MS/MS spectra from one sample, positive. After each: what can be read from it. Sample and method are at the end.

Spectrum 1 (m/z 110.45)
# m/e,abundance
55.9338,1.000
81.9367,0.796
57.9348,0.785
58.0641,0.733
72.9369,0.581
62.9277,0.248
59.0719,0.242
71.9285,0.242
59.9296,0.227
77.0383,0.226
No formula scored well. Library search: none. Retention time: 22.6 min.

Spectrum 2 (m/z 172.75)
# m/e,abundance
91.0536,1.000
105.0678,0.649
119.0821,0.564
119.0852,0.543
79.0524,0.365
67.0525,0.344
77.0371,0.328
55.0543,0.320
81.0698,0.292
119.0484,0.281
No formula scored well. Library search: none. Retention time: 22.6 min.

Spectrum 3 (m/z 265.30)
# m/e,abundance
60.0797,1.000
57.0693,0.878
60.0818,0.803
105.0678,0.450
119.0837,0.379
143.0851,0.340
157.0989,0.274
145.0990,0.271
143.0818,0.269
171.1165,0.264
No formula scored well. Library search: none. Retention time: 22.6 min.

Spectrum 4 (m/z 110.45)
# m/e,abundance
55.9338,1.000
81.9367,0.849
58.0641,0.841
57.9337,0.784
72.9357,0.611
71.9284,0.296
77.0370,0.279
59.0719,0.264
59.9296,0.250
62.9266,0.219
No formula scored well. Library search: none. Retention time: 22.6 min.

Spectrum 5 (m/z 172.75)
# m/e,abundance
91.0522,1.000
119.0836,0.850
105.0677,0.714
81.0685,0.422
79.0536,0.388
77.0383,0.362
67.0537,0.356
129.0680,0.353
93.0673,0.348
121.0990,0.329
No formula scored well. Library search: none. Retention time: 22.6 min.

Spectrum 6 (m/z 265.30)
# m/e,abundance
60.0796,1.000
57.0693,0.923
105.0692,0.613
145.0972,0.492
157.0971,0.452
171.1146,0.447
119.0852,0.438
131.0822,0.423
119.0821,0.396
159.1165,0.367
No formula scored well. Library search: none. Retention time: 22.6 min.

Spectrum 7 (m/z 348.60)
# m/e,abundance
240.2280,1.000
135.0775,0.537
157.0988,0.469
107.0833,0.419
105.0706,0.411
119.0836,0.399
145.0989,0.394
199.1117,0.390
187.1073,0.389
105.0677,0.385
No formula scored well. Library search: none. Retention time: 22.6 min.

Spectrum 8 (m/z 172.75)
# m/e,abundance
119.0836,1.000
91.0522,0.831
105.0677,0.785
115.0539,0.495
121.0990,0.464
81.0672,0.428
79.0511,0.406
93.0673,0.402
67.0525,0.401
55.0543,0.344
No formula scored well. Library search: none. Retention time: 22.6 min.

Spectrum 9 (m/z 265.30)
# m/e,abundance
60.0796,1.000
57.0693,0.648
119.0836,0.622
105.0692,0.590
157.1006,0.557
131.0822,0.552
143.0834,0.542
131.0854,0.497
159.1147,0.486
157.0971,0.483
No formula scored well. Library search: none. Retention time: 22.6 min.

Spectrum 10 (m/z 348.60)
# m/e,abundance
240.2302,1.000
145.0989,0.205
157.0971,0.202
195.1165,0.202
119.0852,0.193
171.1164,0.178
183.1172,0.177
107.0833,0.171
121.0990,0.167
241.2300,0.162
Small ions: 119.0852 C9H11+. No formula scored well. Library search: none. Retention time: 22.6 min.

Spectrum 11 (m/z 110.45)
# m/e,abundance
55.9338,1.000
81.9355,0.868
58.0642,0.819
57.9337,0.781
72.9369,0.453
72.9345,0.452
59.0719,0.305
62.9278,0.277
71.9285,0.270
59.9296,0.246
No formula scored well. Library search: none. Retention time: 22.6 min.

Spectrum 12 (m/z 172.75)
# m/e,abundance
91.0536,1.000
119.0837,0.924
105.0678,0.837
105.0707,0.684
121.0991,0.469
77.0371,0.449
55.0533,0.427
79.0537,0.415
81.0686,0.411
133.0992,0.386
No formula scored well. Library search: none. Retention time: 22.6 min.

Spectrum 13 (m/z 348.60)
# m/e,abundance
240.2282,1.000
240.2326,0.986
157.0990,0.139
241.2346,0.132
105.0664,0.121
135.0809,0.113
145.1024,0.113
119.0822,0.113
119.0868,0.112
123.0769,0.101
Small ions: 135.0809 C9H11O+, 105.0664 C3H9N2O2+. No formula scored well. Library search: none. Retention time: 22.6 min.

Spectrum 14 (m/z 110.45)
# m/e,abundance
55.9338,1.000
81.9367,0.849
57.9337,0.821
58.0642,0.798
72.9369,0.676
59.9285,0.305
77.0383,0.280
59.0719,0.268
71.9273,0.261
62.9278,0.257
No formula scored well. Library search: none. Retention time: 22.6 min.

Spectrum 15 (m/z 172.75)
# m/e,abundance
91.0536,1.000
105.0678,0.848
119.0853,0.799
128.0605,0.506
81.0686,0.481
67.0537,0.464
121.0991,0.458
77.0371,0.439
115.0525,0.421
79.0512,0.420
No formula scored well. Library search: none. Retention time: 22.6 min.

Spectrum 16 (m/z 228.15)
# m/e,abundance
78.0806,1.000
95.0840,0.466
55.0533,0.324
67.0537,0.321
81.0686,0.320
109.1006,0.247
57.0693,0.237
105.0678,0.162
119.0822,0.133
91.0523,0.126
No formula scored well. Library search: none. Retention time: 22.6 min.

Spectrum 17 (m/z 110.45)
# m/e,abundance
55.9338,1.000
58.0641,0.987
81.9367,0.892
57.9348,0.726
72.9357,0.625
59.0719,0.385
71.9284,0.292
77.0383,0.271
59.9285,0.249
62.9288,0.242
No formula scored well. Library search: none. Retention time: 22.6 min.

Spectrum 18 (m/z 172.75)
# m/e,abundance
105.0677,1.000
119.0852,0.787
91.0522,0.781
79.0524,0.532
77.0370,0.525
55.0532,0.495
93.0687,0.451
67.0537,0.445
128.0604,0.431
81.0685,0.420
No formula scored well. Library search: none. Retention time: 22.6 min.

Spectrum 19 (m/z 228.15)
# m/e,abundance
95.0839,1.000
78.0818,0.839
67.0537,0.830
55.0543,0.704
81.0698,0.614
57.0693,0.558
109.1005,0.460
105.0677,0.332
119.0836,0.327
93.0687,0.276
Small ions: 81.0698 C6H9+, 55.0543 C4H7+. No formula scored well. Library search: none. Retention time: 22.6 min.

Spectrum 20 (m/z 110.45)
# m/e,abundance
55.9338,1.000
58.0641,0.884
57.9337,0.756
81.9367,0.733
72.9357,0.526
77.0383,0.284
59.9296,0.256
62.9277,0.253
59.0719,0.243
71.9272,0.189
No formula scored well. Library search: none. Retention time: 22.6 min.

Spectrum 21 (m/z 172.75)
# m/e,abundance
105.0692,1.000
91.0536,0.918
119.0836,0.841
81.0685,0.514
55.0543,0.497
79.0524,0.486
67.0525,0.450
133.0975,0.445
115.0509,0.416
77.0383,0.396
No formula scored well. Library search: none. Retention time: 22.6 min.

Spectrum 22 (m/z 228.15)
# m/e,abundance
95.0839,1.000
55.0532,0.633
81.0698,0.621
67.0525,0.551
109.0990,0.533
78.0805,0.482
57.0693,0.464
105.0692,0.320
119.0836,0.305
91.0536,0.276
Small ions: 81.0698 C6H9+. No formula scored well. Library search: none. Retention time: 22.6 min.

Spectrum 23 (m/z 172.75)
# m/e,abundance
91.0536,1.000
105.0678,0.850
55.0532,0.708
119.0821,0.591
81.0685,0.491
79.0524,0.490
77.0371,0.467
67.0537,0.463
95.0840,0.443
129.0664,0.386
No formula scored well. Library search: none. Retention time: 22.7 min.

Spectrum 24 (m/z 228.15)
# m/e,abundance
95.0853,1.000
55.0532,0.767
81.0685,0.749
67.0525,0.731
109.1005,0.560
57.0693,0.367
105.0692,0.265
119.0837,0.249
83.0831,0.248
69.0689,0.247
Small ions: 95.0853 C7H11+. No formula scored well. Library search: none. Retention time: 22.7 min.

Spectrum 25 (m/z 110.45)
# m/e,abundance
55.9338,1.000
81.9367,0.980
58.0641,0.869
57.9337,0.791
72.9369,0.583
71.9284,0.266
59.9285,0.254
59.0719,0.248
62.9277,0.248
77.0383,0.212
No formula scored well. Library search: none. Retention time: 22.7 min.

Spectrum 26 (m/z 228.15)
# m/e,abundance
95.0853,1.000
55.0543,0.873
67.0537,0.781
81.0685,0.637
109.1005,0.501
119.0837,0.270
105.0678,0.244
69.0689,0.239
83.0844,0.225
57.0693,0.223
Small ions: 95.0853 C7H11+, 55.0543 C4H7+. No formula scored well. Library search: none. Retention time: 22.7 min.

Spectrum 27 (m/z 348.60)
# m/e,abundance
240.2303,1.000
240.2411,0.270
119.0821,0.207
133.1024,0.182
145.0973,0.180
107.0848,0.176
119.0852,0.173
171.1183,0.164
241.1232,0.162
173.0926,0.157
Small ions: 119.0852 C9H11+. No formula scored well. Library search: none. Retention time: 22.7 min.

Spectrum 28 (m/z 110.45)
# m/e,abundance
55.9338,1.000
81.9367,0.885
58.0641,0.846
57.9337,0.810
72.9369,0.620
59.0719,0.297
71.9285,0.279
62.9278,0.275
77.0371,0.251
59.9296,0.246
No formula scored well. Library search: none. Retention time: 22.7 min.

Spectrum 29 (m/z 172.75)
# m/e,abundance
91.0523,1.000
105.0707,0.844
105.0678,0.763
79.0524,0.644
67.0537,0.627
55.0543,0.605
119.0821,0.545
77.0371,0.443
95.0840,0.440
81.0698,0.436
No formula scored well. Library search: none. Retention time: 22.7 min.

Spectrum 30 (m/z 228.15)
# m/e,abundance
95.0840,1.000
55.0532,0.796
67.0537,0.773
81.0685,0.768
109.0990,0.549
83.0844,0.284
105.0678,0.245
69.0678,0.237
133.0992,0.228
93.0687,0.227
No formula scored well. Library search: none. Retention time: 22.7 min.

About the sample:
Organism listed for the study: Water
Material: drinking water passive sampler extract
Method: in-house method, reversed-phase LC-HRMS
MassIVE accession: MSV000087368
